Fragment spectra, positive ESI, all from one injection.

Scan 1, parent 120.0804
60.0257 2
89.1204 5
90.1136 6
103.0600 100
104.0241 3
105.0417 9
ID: Best ion formula, uncertain: C8H10N+. A better scan would help confirm this. Much of the strong signal is not assigned to this ion. Observed at 8.3 min.

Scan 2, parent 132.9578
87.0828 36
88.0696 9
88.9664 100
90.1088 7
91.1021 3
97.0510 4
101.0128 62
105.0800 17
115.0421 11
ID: Likely inorganic or metal-containing ion. A better scan would help confirm this. Confidence 0.70. Observed at 8.4 min.

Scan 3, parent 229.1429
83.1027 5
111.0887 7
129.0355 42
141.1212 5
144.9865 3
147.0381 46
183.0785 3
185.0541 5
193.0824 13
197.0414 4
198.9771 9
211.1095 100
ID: Best ion formula, uncertain: C12H21O4+. A better scan would help confirm this. Much of the strong signal is not assigned to this ion. Observed at 8.3 min.

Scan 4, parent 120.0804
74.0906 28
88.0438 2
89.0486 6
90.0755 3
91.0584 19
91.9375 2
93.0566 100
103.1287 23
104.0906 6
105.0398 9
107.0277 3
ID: Best ion formula, uncertain: C8H10N+. A better scan would help confirm this. Confidence 0.77. Observed at 8.4 min.

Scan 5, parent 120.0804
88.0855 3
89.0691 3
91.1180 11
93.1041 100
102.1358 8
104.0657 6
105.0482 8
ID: Best ion formula, uncertain: C8H10N+. A better scan would help confirm this. Much of the strong signal is not assigned to this ion. Observed at 8.3 min.

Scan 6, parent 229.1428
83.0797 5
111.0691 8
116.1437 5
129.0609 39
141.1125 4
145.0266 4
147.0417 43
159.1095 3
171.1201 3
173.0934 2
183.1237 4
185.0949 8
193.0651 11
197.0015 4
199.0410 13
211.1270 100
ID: Best ion formula, uncertain: C12H21O4+. A better scan would help confirm this. Much of the strong signal is not assigned to this ion. Observed at 8.4 min.

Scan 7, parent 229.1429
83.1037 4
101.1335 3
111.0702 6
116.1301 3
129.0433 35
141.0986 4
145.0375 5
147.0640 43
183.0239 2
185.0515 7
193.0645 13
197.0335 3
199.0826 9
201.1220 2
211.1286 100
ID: Best ion formula, uncertain: C12H21O4+. A better scan would help confirm this. Observed at 8.4 min.

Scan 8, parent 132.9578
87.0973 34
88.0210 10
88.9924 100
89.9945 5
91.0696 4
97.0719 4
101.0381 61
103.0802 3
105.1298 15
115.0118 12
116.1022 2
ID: Likely inorganic or metal-containing ion. A better scan would help confirm this. Confidence 0.68. Observed at 8.4 min.

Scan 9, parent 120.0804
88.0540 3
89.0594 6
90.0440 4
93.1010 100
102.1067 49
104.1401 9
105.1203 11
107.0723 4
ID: Best ion formula, uncertain: C8H10N+. A better scan would help confirm this. Much of the strong signal is not assigned to this ion. Observed at 8.4 min.

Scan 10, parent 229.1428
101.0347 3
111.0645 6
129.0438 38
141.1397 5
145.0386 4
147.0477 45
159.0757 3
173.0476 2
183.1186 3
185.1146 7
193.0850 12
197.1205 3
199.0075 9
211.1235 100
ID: Best ion formula, uncertain: C12H21O4+. A better scan would help confirm this. Much of the strong signal is not assigned to this ion. Observed at 8.4 min.

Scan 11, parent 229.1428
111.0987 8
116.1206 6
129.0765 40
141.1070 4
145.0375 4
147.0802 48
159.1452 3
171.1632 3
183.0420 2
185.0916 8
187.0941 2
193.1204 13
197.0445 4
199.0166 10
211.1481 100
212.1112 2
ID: Best ion formula, uncertain: C12H21O4+. A better scan would help confirm this. Much of the strong signal is not assigned to this ion. Observed at 8.5 min.

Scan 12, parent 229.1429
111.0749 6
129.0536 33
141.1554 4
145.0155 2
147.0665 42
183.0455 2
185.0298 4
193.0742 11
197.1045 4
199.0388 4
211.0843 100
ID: Best ion formula, uncertain: C12H21O4+. A better scan would help confirm this. Much of the strong signal is not assigned to this ion. Observed at 8.3 min.

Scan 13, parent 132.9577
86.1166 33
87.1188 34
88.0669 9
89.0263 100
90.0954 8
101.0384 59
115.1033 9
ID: Likely inorganic or metal-containing ion. A better scan would help confirm this. Confidence 0.68. Observed at 8.5 min.

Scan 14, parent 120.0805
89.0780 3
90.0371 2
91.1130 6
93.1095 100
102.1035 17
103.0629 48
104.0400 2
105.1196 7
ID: Best ion formula, uncertain: C8H10N+. A better scan would help confirm this. Much of the strong signal is not assigned to this ion. Observed at 8.3 min.

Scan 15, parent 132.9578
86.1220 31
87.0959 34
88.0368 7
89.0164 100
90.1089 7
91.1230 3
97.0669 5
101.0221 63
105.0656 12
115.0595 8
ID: Likely inorganic or metal-containing ion. A better scan would help confirm this. Confidence 0.67. Observed at 8.4 min.

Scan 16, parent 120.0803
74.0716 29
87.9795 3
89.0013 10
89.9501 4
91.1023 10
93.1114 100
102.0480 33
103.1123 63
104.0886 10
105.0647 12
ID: Best ion formula, uncertain: C8H10N+. A better scan would help confirm this. Much of the strong signal is not assigned to this ion. Observed at 8.3 min.

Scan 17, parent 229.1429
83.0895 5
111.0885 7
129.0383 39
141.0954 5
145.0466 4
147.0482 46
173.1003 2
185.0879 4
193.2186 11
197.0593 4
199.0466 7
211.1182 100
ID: Best ion formula, uncertain: C12H21O4+. A better scan would help confirm this. Much of the strong signal is not assigned to this ion. Observed at 8.3 min.

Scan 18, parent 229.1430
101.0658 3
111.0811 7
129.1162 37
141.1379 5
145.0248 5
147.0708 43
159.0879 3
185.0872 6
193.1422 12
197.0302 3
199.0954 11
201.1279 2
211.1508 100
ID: Best ion formula, uncertain: C12H21O4+. A better scan would help confirm this. Much of the strong signal is not assigned to this ion. Observed at 8.4 min.

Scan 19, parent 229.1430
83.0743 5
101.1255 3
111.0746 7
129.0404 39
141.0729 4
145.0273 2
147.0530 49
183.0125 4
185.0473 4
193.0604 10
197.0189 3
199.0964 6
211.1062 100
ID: Composition C12H21O4+; not identified further. A better scan would help confirm this. Much of the strong signal is not assigned to this ion. Observed at 8.3 min.

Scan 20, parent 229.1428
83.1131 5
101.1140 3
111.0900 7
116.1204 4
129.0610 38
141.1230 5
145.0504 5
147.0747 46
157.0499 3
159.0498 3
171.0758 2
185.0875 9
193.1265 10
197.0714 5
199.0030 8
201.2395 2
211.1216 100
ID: Best ion formula, uncertain: C12H21O4+. A better scan would help confirm this. Much of the strong signal is not assigned to this ion. Observed at 8.4 min.

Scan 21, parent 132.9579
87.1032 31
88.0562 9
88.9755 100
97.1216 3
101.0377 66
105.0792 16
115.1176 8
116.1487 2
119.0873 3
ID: Likely inorganic or metal-containing ion. A better scan would help confirm this. Confidence 0.65. Observed at 8.4 min.

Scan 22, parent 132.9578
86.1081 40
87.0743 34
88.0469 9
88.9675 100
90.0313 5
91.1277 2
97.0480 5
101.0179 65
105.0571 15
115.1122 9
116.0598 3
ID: Likely inorganic or metal-containing ion. A better scan would help confirm this. Confidence 0.73. Observed at 8.4 min.

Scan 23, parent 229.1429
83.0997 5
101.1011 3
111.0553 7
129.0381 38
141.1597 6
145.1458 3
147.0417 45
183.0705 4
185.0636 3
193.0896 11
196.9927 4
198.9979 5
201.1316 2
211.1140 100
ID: Best ion formula, uncertain: C12H21O4+. A better scan would help confirm this. Much of the strong signal is not assigned to this ion. Observed at 8.3 min.

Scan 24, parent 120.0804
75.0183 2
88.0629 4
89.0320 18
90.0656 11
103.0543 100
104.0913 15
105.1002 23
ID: Best ion formula, uncertain: C8H10N+. Confidence 0.87. Observed at 8.3 min.
Peak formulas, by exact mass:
- m/z 103.0543 C8H7+

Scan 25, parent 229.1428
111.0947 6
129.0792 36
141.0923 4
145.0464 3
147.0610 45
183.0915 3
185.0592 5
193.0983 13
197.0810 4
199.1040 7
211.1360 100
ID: Likely formula C12H20O4 ([M+H]+, ion C12H21O4+). Observed at 8.3 min.

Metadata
Species: Homo sapiens
MS platform: LTQ Orbitrap Velos (Thermo Scientific)
Material: maternal plasma
Project: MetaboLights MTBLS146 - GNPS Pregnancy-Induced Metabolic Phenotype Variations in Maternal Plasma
Tags: Homo sapiens
